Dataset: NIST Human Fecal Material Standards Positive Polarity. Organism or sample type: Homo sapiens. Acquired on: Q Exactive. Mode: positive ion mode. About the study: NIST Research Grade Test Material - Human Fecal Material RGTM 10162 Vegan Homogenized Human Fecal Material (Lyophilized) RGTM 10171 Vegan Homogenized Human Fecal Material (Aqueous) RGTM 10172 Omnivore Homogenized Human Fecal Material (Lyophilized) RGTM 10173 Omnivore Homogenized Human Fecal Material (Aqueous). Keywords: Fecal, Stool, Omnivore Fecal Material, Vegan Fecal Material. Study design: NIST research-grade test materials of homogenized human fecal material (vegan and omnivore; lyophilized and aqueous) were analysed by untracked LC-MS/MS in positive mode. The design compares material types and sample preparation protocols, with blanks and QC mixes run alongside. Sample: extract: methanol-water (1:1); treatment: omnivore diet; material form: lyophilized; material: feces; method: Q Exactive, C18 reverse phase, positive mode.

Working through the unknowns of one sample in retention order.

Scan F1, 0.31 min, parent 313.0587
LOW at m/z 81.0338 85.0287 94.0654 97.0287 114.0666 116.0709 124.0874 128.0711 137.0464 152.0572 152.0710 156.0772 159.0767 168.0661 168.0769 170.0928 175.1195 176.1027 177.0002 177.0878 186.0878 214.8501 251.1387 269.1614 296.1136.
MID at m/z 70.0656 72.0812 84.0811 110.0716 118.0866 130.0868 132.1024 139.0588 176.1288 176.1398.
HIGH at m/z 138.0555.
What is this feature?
Small ions: 159.0767 C6H11N2O3+, 156.0772 C6H10N3O2+, 138.0555 C7H8NO2+, 110.0716 C5H8N3+, 84.0811 C5H10N+, 72.0812 C4H10N+, 70.0656 C4H8N+.

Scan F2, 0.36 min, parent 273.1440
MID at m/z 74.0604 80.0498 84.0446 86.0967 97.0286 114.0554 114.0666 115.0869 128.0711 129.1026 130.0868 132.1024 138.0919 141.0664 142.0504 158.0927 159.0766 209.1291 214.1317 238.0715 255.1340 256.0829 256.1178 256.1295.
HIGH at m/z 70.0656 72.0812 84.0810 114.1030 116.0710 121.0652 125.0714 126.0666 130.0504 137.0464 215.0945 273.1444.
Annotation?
Best ion formula, uncertain: C12H21N2O5+. A better scan would help confirm this.
Peak formulas, by exact mass: 70.0656 = C4H8N+; 72.0812 = C4H10N+; 74.0604 = C3H8NO+; 80.0498 = C5H6N+; 84.0446 = C4H6NO+; 84.0810 = C5H10N+; 86.0967 = C5H12N+; 97.0286 = C5H5O2+; 114.0554 = C5H8NO2+; 115.0869 = C5H11N2O+; 116.0710 = C5H10NO2+; 121.0652 = C8H9O+; 125.0714 = C6H9N2O+; 128.0711 = C6H10NO2+; 129.1026 = C6H13N2O+; 130.0504 = C5H8NO3+; 130.0868 = C6H12NO2+; 132.1024 = C6H14NO2+; 138.0919 = C8H12NO+; 141.0664 = C6H9N2O2+; 142.0504 = C6H8NO3+; 159.0766 = C6H11N2O3+; 209.1291 = C11H17N2O2+ (CH2O2 + H2O lost); 255.1340 = C12H19N2O4+ (H2O lost); 256.1178 = C12H18NO5+ (NH3 lost); 273.1444 = C12H21N2O5+ precursor

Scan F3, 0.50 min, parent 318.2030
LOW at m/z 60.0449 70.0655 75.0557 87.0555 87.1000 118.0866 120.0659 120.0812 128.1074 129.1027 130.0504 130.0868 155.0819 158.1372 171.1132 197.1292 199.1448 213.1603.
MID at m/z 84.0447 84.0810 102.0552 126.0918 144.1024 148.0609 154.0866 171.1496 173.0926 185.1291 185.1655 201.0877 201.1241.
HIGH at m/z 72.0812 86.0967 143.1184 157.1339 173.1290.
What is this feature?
C14H28N3O5+; most likely C14H27N3O5 as [M+H]+. No structure assigned.
Peak formulas, by exact mass: 70.0655 = C4H8N+; 72.0812 = C4H10N+; 75.0557 = C2H7N2O+; 84.0447 = C4H6NO+; 84.0810 = C5H10N+; 86.0967 = C5H12N+; 87.0555 = C3H7N2O+; 102.0552 = C4H8NO2+; 120.0659 = C4H10NO3+; 120.0812 = C8H10N+; 126.0918 = C7H12NO+; 128.1074 = C7H14NO+; 130.0504 = C5H8NO3+; 130.0868 = C6H12NO2+; 143.1184 = C7H15N2O+; 144.1024 = C7H14NO2+; 148.0609 = C5H10NO4+; 154.0866 = C8H12NO2+; 155.0819 = C7H11N2O2+; 157.1339 = C8H17N2O+; 171.1132 = C8H15N2O2+; 171.1496 = C9H19N2O+; 173.0926 = C7H13N2O3+; 173.1290 = C8H17N2O2+; 185.1291 = C9H17N2O2+; 185.1655 = C10H21N2O+; 197.1292 = C10H17N2O2+; 199.1448 = C10H19N2O2+; 201.0877 = C8H13N2O4+; 201.1241 = C9H17N2O3+; 213.1603 = C11H21N2O2+
Possible structures for C14H27N3O5 [M+H]+ (probability): Ser-Ile-Val, CCC(C)C(NC(=O)C(N)CO)C(=O)NC(C(=O)O)C(C)C (15%); Ser-Leu-Val, CC(C)CC(NC(=O)C(N)CO)C(=O)NC(C(=O)O)C(C)C (13%); Leu-Ser-Val, CC(C)CC(N)C(=O)NC(CO)C(=O)NC(C(=O)O)C(C)C (6%); Val-Leu-Ser, CC(C)CC(NC(=O)C(N)C(C)C)C(=O)NC(CO)C(=O)O (4%); Val-Ile-Ser, CCC(C)C(NC(=O)C(N)C(C)C)C(=O)NC(CO)C(=O)O (4%); none of these (58%)
